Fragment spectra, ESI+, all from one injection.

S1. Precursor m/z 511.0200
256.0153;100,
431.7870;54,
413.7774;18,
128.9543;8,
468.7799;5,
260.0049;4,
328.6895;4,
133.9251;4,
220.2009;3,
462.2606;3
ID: Likely inorganic or metal-containing ion. Eluted at 2.7 min.

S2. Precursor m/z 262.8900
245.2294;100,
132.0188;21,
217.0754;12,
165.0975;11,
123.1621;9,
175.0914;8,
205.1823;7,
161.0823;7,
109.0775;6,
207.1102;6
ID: Likely inorganic or metal-containing ion. A better scan would help confirm this. Eluted at 4.8 min.

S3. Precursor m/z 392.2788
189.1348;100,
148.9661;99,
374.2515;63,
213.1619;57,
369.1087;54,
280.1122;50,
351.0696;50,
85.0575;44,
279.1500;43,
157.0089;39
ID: Tentative composition C23H38NO4+. Much of the strong signal is not assigned to this ion. Eluted at 4.0 min.

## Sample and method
Sample origin: Homo sapiens
Instrument: LTQ Velos ETD
Sample: method: LC-MS/MS lipidomics positive mode; material: blood plasma; clinical group: undiagnosed disease network participant (proband or relative)
Title: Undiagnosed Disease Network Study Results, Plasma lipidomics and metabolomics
